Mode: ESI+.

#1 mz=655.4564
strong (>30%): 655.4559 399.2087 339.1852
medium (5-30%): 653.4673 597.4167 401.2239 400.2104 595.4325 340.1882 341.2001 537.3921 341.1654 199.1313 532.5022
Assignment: Precursor loses C2H4O2 to 595.4325. No confident formula. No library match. It comes off at 9.8 min.

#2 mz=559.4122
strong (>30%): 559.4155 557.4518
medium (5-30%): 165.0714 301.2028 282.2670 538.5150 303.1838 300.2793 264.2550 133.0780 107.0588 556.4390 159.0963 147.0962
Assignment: No confident formula. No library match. It comes off at 10.2 min.

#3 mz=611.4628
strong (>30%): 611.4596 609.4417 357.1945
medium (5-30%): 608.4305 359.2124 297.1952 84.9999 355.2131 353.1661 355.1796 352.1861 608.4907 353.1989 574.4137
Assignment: No confident formula. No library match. It comes off at 9.8 min.

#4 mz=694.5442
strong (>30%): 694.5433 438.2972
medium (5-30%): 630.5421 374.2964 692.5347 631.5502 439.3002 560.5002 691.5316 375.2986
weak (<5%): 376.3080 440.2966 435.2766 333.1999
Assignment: Likely inorganic or metal-containing ion. This scan alone may not settle the call. Confidence 0.78. It comes off at 10.6 min.

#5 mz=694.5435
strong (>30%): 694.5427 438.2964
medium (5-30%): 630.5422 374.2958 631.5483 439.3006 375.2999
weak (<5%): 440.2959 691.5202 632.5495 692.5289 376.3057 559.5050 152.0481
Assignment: Likely inorganic or metal-containing ion. This scan alone may not settle the call. Confidence 0.78. It comes off at 10.6 min.

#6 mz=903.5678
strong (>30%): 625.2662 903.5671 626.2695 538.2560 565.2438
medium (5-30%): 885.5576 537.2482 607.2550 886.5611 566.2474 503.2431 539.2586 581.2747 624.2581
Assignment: Tentatively C=Cc1c(C)c2cc3nc(c4c5nc(cc6[nH]c(cc1[nH]2)c(C)c6CC)C(C)=C5C(=O)OC4(O)C(=O)OC)C(CCC(=O)OCC=C(C)CCCC(C)CCCC(C)CCCC(C)C)C3C or a related isomer (C55H74N4O7, [M+H]+). This scan alone may not settle the call. Confidence 0.57. It comes off at 10.6 min.
Peaks: 537.2482: C32H33N4O4+; 538.2560: C29H36N3O7+; 565.2438: C33H33N4O5+; 581.2747: C34H37N4O5+; 607.2550: C35H35N4O6+; 624.2581: C35H36N4O7+•; 625.2662: C35H37N4O7+; 886.5611: C55H74N4O6+•; 903.5671: precursor
Ranked candidates for C55H74N4O7 [M+H]+: 0.57 C=Cc1c(C)c2cc3nc(c4c5nc(cc6[nH]c(cc1[nH]2)c(C)c6CC)C(C)=C5C(=O)OC4(O)C(=O)OC)C(CCC(=O)OCC=C(C)CCCC(C)CCCC(C)CCCC(C)C)C3C; 0.43 something else

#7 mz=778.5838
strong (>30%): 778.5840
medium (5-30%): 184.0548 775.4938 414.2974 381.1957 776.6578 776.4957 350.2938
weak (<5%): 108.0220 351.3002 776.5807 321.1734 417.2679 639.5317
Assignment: Tentative composition C43H81NNaO9+. This ion alone may not settle the call. It comes off at 9.9 min.

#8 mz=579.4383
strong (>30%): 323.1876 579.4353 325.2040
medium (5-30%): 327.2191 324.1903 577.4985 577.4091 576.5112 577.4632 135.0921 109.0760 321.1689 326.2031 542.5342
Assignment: Low-mass fragments fit 135.0921 C8H11N2+, 109.0760 C6H9N2+. No confident formula. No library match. It comes off at 10.7 min.

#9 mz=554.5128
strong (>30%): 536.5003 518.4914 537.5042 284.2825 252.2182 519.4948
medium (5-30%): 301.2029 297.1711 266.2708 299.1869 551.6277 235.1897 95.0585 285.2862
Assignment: Precursor loses H2O to 536.5003, 2 H2O to 518.4914. No confident formula. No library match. It comes off at 10.2 min.

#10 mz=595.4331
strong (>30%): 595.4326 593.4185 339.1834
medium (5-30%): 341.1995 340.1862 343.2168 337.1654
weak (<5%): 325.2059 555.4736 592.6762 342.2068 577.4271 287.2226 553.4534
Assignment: No confident formula. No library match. It comes off at 9.9 min.

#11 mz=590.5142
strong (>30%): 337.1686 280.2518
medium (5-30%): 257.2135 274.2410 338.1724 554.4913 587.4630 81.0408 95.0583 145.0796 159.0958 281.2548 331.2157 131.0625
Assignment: Precursor loses 2 H2O to 554.4913. No confident formula. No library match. It comes off at 10.1 min.

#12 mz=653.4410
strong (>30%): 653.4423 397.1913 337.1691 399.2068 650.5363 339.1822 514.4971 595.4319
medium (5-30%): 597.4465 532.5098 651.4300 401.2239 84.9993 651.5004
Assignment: No confident formula. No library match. It comes off at 9.7 min.

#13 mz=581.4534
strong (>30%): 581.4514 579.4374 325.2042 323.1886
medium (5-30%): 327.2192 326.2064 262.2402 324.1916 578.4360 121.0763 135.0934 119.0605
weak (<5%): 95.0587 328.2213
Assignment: Low-mass fragments fit 121.0763 C7H9N2+, 119.0605 C7H7N2+. No confident formula. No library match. It comes off at 10.3 min.

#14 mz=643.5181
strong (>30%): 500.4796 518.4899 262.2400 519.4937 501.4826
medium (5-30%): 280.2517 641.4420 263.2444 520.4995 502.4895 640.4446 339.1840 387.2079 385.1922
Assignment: Tentative composition C36H72N2O5P+. This ion alone may not settle the call. It comes off at 9.4 min.

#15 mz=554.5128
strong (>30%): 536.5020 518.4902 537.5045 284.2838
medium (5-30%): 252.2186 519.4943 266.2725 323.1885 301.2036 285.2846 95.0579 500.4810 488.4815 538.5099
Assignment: Precursor loses H2O to 536.5020, 2 H2O to 518.4902. No confident formula. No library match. It comes off at 10.2 min.

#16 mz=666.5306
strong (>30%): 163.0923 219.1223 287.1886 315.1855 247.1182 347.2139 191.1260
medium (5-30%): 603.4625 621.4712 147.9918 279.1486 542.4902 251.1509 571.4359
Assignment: Tentative composition C39H72NO7+. This ion alone may not settle the call. It comes off at 9.9 min.

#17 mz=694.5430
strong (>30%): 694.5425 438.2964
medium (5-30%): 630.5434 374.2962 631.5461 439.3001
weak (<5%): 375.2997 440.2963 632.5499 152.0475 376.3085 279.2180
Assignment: Likely inorganic or metal-containing ion. This scan alone may not settle the call. Confidence 0.76. It comes off at 10.7 min.

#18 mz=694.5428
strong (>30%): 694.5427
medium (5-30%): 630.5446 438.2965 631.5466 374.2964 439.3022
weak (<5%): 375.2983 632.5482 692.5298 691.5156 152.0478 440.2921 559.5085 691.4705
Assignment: Likely inorganic or metal-containing ion. This scan alone may not settle the call. Confidence 0.78. It comes off at 10.6 min.

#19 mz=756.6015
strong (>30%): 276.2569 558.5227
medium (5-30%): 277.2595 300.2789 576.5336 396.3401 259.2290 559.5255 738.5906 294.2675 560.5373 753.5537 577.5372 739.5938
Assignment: Tentative composition C43H82NO9+. This scan alone may not settle the call. Much of the strong signal is not assigned to this ion. It comes off at 9.9 min.

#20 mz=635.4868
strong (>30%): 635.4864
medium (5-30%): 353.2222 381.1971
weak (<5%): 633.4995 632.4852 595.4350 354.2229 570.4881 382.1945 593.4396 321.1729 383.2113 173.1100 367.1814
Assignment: Precursor loses C3H6 to 593.4396. No confident formula. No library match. It comes off at 10.3 min.

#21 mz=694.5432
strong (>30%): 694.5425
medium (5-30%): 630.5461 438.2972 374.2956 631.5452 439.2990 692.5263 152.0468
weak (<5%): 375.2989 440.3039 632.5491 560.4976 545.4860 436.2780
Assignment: Likely inorganic or metal-containing ion. This scan alone may not settle the call. Confidence 0.78. It comes off at 10.6 min.

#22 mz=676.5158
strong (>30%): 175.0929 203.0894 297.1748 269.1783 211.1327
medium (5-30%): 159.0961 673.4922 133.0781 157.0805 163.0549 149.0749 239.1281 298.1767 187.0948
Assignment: No confident formula. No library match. It comes off at 9.5 min.

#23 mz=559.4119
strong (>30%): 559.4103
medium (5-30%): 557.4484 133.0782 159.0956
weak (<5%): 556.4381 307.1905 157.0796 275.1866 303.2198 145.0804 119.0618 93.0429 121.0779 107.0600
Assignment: Low-mass fragments fit 107.0600 C6H7N2+. No confident formula. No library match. It comes off at 10.4 min.

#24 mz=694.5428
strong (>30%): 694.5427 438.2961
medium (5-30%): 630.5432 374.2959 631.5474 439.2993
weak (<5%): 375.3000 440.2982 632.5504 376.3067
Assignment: Likely inorganic or metal-containing ion. This scan alone may not settle the call. Confidence 0.75. It comes off at 10.8 min.

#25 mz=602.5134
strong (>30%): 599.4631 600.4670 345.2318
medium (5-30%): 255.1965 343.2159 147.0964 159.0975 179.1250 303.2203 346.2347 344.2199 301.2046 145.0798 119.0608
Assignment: Low-mass fragments fit 119.0608 C7H7N2+. No confident formula. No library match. It comes off at 10.6 min.

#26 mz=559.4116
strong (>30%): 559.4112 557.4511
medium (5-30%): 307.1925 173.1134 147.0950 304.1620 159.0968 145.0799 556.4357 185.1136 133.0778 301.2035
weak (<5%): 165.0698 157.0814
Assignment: No confident formula. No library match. It comes off at 10.1 min.

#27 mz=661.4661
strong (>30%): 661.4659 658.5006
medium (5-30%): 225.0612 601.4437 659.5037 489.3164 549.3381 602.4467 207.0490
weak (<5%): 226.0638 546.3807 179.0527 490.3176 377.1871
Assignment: Tentative composition C37H66NaO8+. It comes off at 10.2 min.

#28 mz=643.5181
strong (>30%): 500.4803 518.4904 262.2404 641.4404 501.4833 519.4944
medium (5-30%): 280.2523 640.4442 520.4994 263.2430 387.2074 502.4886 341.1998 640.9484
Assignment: Tentative composition C36H72N2O5P+. This ion alone may not settle the call. It comes off at 9.5 min.

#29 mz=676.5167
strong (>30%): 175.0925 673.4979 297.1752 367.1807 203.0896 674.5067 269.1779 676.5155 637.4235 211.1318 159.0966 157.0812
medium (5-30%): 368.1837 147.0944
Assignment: No confident formula. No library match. It comes off at 9.6 min.

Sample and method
Species: Sarcophyton glaucum
Acquired on: maXis
Run details: extract: dichloromethane-methanol (1:1); material: soft coral tissue, dried; method: C18 reverse phase, ESI positive, maXis; genotype: clade F; latitude and longitude as deposited: 7.18 N, 134.36 E
Data set: Sarcophyton coral samples from Palau
